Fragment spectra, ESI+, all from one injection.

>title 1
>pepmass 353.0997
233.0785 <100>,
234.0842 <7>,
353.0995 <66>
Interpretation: Likely formula C18H18O6 ([M+Na]+, ion C18H18NaO6+). It comes off at 4.3 min.
Structure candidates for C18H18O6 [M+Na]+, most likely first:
  O=C(OCCOCCOC(=O)c1ccccc1O)c1ccccc1 (in silico) 0.22
  something else 0.78

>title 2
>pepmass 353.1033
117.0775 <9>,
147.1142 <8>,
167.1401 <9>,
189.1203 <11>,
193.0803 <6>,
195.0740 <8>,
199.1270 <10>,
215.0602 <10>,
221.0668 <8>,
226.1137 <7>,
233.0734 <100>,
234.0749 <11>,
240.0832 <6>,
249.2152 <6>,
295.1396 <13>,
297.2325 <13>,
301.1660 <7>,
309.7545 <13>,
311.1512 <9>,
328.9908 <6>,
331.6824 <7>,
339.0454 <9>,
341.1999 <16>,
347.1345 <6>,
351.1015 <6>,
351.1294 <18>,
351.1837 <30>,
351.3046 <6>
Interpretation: Tentative composition C18H18NaO6+. A better scan would help confirm this. Much of the strong signal is not assigned to this ion. It comes off at 4.3 min.

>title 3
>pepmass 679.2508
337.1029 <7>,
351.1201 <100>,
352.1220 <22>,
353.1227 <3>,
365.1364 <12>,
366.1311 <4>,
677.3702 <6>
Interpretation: Tentative composition C38H40NaO10+. It comes off at 4.3 min.

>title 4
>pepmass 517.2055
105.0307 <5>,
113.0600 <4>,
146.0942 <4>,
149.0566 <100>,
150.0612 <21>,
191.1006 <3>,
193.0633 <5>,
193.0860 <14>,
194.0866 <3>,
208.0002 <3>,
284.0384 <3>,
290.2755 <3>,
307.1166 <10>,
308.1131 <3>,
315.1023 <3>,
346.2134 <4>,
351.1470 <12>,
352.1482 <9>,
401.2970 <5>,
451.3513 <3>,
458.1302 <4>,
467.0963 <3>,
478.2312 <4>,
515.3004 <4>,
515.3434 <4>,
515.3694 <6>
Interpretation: Tentative composition C27H33O10+. Much of the strong signal is not assigned to this ion. It comes off at 4.4 min.

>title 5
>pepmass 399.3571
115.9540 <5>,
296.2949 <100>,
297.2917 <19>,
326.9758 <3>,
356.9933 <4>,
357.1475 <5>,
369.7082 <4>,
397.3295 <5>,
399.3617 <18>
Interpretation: Tentative composition C23H47N2O3+. It comes off at 4.4 min.
Peaks:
  296.2949 C19H38NO+
  297.2917 C18H37N2O+
Structure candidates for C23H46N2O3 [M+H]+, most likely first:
  pendecamaine, CCCCCCCCCCCCCCCC(=O)NCCC[N+](C)(C)CC(=O)[O-] 0.46
  something else 0.54

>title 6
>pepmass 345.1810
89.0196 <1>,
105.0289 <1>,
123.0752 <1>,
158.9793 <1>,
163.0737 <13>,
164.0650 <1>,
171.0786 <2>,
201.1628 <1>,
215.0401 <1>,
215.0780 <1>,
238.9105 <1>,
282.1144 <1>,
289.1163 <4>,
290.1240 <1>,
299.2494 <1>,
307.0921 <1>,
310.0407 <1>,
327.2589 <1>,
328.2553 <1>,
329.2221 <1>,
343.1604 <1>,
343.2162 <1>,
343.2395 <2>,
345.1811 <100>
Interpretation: Likely formula C19H24N2O4 ([M+H]+, ion C19H25N2O4+). A better scan would help confirm this. It comes off at 4.4 min.
Peaks:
  105.0289 C2H5N2O3+
  123.0752 C3H11N2O3+
  163.0737 C10H11O2+
  171.0786 C12H11O+
  201.1628 C15H21+
  289.1163 C15H17N2O4+ loss of C4H8
  345.1811 precursor

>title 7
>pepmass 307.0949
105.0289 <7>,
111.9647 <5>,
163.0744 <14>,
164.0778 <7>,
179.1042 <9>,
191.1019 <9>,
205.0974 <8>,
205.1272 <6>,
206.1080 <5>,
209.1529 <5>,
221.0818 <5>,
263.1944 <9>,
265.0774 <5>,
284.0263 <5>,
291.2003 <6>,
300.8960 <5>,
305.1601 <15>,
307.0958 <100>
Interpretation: Tentative composition C17H16NaO4+. A better scan would help confirm this. It comes off at 4.4 min.

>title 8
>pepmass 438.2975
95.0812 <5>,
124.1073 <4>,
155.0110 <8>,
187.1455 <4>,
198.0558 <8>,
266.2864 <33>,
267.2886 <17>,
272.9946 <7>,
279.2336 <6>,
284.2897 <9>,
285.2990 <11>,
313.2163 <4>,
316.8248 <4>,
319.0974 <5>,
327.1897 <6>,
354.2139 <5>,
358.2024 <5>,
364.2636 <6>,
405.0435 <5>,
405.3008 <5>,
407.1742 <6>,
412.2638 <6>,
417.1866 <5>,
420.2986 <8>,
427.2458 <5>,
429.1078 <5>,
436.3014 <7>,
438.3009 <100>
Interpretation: Ion formula C21H45NO6P+; adduct and structure open. A better scan would help confirm this. It comes off at 4.4 min.

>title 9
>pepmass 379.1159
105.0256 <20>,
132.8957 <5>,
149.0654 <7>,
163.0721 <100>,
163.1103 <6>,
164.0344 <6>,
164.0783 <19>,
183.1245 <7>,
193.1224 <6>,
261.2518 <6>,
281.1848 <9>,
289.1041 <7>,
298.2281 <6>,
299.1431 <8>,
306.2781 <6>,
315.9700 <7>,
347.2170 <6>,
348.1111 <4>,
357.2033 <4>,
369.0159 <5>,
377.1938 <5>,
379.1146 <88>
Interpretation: Likely formula C20H20O6 ([M+Na]+, ion C20H20NaO6+). Class: Benzene and substituted derivatives. A better scan would help confirm this. It comes off at 4.5 min.
Peaks:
  163.0721 C8H12NaO2+
  193.1224 C12H17O2+
  379.1146 precursor

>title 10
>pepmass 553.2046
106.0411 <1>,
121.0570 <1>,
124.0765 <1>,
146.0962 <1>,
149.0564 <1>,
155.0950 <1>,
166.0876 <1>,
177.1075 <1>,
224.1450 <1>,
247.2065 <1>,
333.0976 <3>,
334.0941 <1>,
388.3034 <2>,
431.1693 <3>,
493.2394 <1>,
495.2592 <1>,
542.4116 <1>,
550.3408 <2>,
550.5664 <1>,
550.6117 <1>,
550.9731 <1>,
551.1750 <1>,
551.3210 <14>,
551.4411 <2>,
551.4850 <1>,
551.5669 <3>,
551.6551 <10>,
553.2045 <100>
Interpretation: Small ions: 146.0962 C10H12N+, 124.0765 C7H10NO+. No formula scored well. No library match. It comes off at 4.5 min.

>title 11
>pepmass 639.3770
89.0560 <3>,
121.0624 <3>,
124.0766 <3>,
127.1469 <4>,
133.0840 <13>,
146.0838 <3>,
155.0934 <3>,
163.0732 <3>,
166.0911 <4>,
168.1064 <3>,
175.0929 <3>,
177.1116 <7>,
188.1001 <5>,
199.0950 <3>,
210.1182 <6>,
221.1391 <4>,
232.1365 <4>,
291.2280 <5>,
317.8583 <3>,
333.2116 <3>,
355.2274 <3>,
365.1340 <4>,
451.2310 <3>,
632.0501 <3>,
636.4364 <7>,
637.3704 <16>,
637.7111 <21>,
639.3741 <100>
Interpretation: Small ions: 127.1469 C9H19+, 124.0766 C7H10NO+. No formula scored well. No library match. It comes off at 4.5 min.

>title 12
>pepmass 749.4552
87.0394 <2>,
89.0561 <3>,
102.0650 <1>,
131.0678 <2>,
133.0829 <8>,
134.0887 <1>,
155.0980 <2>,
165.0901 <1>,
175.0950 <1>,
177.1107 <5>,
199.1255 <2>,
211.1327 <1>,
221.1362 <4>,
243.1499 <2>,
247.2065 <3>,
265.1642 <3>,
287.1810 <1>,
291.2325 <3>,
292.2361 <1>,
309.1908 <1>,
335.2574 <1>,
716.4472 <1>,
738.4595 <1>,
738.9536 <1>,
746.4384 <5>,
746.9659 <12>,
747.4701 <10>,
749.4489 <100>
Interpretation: No formula scored well. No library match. It comes off at 4.6 min.

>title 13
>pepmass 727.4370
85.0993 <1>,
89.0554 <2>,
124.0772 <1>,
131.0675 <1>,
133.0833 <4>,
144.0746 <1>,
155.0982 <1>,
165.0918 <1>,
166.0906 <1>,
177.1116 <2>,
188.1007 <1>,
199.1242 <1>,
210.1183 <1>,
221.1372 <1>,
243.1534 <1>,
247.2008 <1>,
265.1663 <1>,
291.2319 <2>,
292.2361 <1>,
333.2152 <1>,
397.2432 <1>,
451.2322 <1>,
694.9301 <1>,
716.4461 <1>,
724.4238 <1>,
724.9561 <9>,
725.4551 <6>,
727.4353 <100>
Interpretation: Small ions: 144.0746 C5H10N3O2+, 85.0993 C6H13+. No formula scored well. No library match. It comes off at 4.6 min.

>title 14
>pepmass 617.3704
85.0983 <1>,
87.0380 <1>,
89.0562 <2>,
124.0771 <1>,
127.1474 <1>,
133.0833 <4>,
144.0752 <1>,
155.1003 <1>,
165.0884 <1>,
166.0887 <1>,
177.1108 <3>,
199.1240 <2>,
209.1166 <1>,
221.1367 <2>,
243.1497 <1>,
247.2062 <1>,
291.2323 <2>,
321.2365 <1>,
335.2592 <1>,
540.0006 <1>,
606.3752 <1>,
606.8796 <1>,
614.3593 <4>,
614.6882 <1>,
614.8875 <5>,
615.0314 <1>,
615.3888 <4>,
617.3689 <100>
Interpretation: Tentative composition C28H57O14+. A better scan would help confirm this. It comes off at 4.6 min.

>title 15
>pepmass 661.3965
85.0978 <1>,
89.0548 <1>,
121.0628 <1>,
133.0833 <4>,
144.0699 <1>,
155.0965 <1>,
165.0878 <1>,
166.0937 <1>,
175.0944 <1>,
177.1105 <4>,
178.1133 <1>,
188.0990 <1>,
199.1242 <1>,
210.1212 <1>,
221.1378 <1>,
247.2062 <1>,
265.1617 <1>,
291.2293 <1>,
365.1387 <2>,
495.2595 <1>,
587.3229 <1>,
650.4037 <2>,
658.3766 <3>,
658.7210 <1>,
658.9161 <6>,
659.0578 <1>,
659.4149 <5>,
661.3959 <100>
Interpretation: Tentative composition C30H61O15+. It comes off at 4.6 min.

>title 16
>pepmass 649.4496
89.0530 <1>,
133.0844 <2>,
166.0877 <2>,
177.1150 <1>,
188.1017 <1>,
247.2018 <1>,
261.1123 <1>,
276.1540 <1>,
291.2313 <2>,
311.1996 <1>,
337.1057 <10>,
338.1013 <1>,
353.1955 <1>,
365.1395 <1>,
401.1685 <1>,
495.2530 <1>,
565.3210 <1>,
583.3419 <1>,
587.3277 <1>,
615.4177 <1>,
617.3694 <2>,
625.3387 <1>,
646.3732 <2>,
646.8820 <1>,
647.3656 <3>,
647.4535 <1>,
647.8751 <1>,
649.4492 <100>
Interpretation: Tentative composition C32H66NaO11+. This ion alone may not settle the call. It comes off at 4.7 min.

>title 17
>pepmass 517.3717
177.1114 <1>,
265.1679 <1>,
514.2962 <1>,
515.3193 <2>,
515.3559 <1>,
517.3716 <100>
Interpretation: Tentative composition C26H54NaO8+. A better scan would help confirm this. It comes off at 4.7 min.

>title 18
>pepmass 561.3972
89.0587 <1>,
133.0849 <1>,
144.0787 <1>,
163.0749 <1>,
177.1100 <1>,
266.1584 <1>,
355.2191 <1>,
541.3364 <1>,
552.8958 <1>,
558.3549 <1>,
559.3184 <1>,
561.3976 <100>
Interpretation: Tentatively Octaethylene glycol monododecyl ether, CCCCCCCCCCCCOCCOCCOCCOCCOCCOCCOCCOCCO or a related isomer (C28H58O9, [M+Na]+). It comes off at 4.7 min.

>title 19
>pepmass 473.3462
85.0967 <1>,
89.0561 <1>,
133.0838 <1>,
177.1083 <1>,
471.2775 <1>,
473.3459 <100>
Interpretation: Tentative composition C26H49O7+. A better scan would help confirm this. It comes off at 4.7 min.

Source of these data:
Species: Homo sapiens
Instrument: maXis
Clinical group: healthy
Material: feces
Project: DrugMetabolism
